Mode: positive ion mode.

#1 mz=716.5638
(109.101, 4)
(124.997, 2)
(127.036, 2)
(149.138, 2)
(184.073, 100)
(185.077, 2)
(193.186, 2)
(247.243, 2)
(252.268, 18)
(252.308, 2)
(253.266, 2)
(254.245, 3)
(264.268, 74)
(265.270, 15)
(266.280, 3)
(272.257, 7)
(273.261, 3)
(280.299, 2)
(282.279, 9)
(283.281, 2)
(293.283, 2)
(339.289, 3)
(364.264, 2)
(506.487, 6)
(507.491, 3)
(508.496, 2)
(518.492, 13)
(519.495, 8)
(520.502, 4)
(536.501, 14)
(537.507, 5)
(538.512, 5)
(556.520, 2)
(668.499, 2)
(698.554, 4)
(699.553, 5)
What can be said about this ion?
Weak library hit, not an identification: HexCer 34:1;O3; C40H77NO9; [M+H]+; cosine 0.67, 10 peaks. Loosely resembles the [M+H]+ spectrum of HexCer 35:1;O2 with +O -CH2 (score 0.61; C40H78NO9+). Ranked ion formulas (unconfirmed): C40H78NO9+ (85% of fragment height); C47H74NO4+ (89% of fragment height). If right, neutral C40H77NO9, [M+H]+. If C40H78NO9+: main product ions: 536.501 C34H66NO3+, 518.492 C34H64NO2+, 282.279 C18H36NO+, 272.257 C16H34NO2+, 264.268 C18H34N+, 252.268 C17H34N+. Mass differences fit C6H12O6 to 536.501. Observed at 662 s.

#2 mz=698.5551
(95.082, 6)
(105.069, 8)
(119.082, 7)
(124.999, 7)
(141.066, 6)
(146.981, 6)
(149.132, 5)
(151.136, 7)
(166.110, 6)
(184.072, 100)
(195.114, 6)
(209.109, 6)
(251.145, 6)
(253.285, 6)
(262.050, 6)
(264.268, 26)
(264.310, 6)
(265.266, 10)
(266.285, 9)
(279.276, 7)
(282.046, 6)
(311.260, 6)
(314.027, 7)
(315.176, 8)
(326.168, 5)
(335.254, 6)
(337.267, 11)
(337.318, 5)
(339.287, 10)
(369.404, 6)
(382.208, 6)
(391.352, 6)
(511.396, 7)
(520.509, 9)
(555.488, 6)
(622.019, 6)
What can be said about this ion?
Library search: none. No formula scored well. By mass alone: 105.069 C8H9+. Observed at 663 s.

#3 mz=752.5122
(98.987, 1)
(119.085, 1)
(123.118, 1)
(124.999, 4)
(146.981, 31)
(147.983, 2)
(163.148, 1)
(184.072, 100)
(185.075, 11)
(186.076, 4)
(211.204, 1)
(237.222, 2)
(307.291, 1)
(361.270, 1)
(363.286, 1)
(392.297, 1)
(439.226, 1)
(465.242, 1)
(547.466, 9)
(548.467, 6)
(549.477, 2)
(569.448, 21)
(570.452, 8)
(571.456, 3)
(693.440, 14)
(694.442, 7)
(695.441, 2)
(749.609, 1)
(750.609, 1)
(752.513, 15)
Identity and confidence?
Ion formula probably C42H75NO8P+. Observed at 676 s.
Peak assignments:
- 548.467: C34H62NO4+
- 752.513: C42H75NO8P+ precursor

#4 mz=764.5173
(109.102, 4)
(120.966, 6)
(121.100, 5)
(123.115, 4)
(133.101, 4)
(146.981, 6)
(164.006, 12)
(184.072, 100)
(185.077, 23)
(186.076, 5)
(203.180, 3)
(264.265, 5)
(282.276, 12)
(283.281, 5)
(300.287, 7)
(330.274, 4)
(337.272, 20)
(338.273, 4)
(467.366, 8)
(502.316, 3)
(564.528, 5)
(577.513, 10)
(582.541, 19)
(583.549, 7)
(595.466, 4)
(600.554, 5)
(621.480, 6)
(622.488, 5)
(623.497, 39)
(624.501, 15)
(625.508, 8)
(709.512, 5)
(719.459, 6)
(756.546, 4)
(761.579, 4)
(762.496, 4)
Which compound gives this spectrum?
Ion formula probably C43H75NO8P+. Class: Glycerophospholipids. Observed at 689 s.
Peak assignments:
- 121.100: C9H13+
- 133.101: C10H13+
- 282.276: C18H36NO+
- 300.287: C18H38NO2+
- 337.272: C21H37O3+
- 467.366: C28H52O3P+
- 709.512: C41H74O7P+ (C2HNO lost)
- 719.459: C41H68O8P+ (C2H7N lost)

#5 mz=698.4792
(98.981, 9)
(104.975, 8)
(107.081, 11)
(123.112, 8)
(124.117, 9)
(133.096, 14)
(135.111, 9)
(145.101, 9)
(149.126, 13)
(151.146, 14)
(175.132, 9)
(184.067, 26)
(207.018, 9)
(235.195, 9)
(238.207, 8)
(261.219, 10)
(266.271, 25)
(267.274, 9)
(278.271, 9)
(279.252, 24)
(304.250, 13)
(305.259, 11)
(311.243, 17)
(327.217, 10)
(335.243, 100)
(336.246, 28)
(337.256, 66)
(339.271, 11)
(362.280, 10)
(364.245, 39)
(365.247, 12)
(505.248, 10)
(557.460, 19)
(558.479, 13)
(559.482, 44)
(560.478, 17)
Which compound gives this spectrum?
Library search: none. No formula scored well. Mass differences fit C2H8NO4P to 557.460. By mass alone: 145.101 C11H13+, 133.096 C5H13N2O2+, 107.081 C3H11N2O2+. Observed at 709 s.

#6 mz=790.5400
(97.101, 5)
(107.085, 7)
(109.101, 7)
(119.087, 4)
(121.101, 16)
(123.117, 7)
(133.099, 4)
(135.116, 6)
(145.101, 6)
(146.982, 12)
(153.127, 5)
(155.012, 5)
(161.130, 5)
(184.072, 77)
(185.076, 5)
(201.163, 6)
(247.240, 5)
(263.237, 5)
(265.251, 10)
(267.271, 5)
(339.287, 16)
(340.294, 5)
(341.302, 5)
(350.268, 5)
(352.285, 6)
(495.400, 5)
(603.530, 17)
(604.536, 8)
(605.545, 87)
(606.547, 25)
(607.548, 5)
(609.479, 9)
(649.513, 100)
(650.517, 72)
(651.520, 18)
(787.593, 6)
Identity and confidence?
Ion formula probably C45H77NO8P+. A better scan would help confirm this. Observed at 715 s.
Peak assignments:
- 97.101: C7H13+
- 107.085: C8H11+
- 109.101: C8H13+
- 121.101: C9H13+
- 123.117: C9H15+
- 135.116: C10H15+
- 145.101: C11H13+
- 153.127: C10H17O+
- 201.163: C15H21+
- 247.240: C18H31+
- 263.237: C18H31O+
- 265.251: C18H33O+
- 339.287: C21H39O3+
- 341.302: C21H41O3+
- 350.268: C21H36NO3+
- 352.285: C21H38NO3+
- 495.400: C30H55O5+
- 603.530: C39H71O4+

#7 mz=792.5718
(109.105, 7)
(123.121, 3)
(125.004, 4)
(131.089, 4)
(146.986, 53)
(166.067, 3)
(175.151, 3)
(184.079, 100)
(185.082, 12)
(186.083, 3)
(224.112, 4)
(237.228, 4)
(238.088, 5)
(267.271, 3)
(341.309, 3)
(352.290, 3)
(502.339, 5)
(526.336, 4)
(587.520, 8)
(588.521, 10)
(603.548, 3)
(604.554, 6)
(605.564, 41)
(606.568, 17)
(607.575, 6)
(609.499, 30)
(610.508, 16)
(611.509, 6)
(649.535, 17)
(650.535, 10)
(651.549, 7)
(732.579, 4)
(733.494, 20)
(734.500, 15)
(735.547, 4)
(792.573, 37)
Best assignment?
Ion formula probably C42H83NO10P+. Observed at 720 s.
Peak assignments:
- 588.521: C34H70NO6+
- 605.564: C36H78O4P+
- 609.499: C37H70O4P+
- 650.535: C39H72NO6+
- 733.494: C39H74O10P+ (C3H9N lost)
- 734.500: C38H73NO10P+ (C4H10 lost)
- 735.547: C40H80O9P+ (C2H3NO lost)
- 792.573: C42H83NO10P+ precursor

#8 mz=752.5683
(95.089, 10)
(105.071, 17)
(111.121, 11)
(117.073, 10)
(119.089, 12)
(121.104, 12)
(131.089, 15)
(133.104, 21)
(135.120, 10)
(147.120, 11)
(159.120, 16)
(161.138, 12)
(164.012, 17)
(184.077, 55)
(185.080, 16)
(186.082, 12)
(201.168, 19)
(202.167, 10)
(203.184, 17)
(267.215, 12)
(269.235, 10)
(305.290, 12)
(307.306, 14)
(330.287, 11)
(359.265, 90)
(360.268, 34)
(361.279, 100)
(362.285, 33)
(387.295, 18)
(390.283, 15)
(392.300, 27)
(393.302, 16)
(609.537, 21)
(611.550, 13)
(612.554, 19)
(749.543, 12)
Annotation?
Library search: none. No formula scored well. Mass differences fit C2H8NO4P to 611.550. By mass alone: 161.138 C6H17N4O+. Observed at 748 s.

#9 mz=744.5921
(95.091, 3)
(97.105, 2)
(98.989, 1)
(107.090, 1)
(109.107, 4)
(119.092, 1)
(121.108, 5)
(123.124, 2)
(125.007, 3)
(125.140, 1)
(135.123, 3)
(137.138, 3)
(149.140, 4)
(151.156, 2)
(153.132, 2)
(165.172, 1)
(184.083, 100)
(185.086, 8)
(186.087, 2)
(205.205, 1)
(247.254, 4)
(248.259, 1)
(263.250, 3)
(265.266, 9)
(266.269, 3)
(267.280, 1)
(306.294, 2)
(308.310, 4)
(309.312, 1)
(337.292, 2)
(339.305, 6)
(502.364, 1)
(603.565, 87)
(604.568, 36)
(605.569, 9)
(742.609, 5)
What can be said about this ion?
Ion formula probably C42H83NO7P+. A better scan would help confirm this. Observed at 763 s.
Peak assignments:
- 339.305: C25H39+

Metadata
Organism: Homo sapiens
Acquired on: maXis
Preparation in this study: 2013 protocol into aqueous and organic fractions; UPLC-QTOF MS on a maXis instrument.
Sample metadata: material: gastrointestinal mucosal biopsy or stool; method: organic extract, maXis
Title: Human dataset
Accession: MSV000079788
